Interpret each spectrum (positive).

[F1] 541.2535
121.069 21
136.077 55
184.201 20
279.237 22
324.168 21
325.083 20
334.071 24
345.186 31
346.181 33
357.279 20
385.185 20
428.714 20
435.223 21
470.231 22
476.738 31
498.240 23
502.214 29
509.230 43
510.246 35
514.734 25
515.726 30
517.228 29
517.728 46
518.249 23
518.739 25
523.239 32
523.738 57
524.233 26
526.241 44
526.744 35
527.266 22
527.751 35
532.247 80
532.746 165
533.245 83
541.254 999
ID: Precursor loses NH3 to 524.233, CH4O to 509.230. Fragments with one fitting formula: 136.077 C8H10NO+. Often a marker: 136.077 (tyrosine immonium); isomers are possible. Formula: undetermined. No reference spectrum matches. RT = 4.6 min

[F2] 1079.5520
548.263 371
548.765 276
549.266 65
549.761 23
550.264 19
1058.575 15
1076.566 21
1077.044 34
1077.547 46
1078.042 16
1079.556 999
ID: Ion formula probably C49H76N12NaO14+. This ion alone may not settle the call. RT = 4.8 min

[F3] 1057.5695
174.094 90
198.221 184 C13H28N+
212.105 255
243.106 204
278.115 108
309.251 104
327.262 116 C14H31N8O+
406.162 176
407.170 103
409.183 203
410.172 116
423.297 108
427.190 123
441.298 109
507.191 92
521.330 110
589.362 89
631.375 103
632.370 100
635.372 192
636.372 112
652.397 423
653.396 162
815.470 152
912.496 163
946.533 142
1006.503 140
1012.542 94
1022.536 111 C49H72N11O13+ (H2O + NH3 lost)
1023.514 337
1024.524 160
1039.562 184 C49H75N12O13+ (H2O lost)
1040.543 429 C49H74N11O14+ (NH3 lost)
1041.557 401
1042.542 151
1057.568 999 C49H77N12O14+ (precursor)
ID: Ion C49H77N12O14+, likely [M+H]+ of C49H76N12O14; structure open. RT = 4.8 min

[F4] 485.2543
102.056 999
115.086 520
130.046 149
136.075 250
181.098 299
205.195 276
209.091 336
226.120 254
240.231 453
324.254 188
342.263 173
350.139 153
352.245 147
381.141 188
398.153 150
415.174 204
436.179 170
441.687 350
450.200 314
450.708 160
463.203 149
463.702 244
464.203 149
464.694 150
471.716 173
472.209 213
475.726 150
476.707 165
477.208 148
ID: Fragments with one fitting formula: 115.086 C5H11N2O+, 102.056 C4H8NO2+. Formula: undetermined. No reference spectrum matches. RT = 5.3 min

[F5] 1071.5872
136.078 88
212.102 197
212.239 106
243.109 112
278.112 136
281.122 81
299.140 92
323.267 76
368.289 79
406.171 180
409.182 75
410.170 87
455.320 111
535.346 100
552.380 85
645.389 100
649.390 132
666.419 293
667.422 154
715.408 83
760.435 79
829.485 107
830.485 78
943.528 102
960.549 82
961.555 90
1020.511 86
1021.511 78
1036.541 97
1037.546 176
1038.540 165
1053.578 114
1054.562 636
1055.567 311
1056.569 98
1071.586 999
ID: Precursor loses NH3 to 1054.562, H2O to 1053.578. Formula: undetermined. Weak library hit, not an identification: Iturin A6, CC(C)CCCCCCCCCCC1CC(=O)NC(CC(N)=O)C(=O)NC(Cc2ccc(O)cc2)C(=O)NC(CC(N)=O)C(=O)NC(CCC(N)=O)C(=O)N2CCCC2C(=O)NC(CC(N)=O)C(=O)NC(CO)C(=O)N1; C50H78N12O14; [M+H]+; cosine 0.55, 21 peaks. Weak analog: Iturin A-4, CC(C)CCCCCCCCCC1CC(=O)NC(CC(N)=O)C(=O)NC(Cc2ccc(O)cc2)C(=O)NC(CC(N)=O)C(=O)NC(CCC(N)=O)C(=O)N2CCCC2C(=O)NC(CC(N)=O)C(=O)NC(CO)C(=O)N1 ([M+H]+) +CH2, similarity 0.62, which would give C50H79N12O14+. RT = 5.0 min

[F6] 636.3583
102.056 175 C4H8NO2+
120.067 999 C4H10NO3+
121.069 49
237.223 55 C16H29O+
338.266 150
339.271 53
356.279 781 C20H38NO4+
357.283 211
358.286 49
ID: Ion C30H54NO13+, likely [M+H]+ of C30H53NO13; structure open. RT = 4.6 min

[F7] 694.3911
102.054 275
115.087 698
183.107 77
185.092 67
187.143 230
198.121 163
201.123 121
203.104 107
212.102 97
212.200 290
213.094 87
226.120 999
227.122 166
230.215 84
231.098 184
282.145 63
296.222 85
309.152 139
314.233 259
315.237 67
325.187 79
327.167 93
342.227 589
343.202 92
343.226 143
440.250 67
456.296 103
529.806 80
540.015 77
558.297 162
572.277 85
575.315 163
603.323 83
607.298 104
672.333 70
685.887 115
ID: Fragments with one fitting formula: 115.087 C5H11N2O+, 102.054 C4H8NO2+. Formula: undetermined. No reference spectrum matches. RT = 5.0 min

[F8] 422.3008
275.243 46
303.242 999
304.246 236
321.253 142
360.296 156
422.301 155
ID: Formula candidates: C23H40N3O4+, score 0.85. The first would be C23H39N3O4 as [M+H]+. Assuming C23H40N3O4+: peaks explained: 321.253 C19H33N2O2+, 303.242 C19H31N2O+. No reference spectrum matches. RT = 4.9 min

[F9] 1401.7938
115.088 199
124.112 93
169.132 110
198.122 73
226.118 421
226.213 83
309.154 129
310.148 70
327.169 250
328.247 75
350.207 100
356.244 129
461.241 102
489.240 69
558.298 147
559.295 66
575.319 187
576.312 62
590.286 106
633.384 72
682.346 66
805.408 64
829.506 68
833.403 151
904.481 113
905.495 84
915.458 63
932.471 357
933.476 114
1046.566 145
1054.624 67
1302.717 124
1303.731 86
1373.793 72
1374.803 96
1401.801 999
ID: Fragments with one fitting formula: 124.112 C8H14N+, 115.088 C5H11N2O+. Formula: undetermined. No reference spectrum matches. RT = 5.2 min

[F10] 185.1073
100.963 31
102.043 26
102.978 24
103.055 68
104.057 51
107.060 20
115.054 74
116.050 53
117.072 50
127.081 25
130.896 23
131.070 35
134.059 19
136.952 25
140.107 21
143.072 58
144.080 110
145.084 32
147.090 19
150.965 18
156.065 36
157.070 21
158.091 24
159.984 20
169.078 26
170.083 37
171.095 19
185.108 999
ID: Ion formula C12H13N2+; adduct and structure open. RT = 4.7 min

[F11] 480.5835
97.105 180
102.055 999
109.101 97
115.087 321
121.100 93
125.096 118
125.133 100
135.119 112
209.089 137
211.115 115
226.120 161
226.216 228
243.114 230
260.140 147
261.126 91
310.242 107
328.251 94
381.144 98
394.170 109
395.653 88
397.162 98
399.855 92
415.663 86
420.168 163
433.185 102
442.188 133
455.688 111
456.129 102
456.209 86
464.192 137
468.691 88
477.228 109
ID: Fragments with one fitting formula: 125.133 C9H17+, 115.087 C5H11N2O+, 102.055 C4H8NO2+. Formula: undetermined. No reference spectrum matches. RT = 5.2 min

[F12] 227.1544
121.080 49
135.093 113 C8H11N2+ (C7H8 lost)
136.100 999
137.096 42
227.151 352
ID: Ion C15H19N2+, likely [M+H]+ of C15H18N2; structure open. A better scan would help confirm this. RT = 4.9 min

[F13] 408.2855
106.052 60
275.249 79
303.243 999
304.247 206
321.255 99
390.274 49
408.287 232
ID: Formula candidates: C22H38N3O4+, score 0.76. The first would be C22H37N3O4 as [M+H]+. Assuming C22H38N3O4+: fragments: 390.274 C22H36N3O3+, 321.255 C19H33N2O2+, 303.243 C19H31N2O+, 275.249 C18H31N2+. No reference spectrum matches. RT = 4.7 min

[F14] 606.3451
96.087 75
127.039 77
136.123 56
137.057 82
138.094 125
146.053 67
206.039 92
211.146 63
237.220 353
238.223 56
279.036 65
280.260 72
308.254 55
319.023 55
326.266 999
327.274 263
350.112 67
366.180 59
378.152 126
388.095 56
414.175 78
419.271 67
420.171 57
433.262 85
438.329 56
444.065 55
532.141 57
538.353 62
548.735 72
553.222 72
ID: Ion formula probably C29H52NO12+. A better scan would help confirm this. RT = 4.7 min

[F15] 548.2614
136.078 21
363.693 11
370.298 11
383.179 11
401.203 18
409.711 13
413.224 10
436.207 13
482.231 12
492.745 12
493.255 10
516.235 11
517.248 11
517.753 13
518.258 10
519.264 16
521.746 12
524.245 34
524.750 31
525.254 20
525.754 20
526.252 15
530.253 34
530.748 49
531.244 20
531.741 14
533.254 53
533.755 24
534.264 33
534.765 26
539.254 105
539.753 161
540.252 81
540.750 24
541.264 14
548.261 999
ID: Precursor loses H2O to 530.253. Formula: undetermined. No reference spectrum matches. RT = 4.7 min

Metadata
Species: Bacillus subtilis
MS platform: maXis
Run details: strain: EA-CB0015; genotype: morphotype S
Data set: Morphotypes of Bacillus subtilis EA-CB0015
Tags: Bacillus subtilis, Morphotype B. subtilis
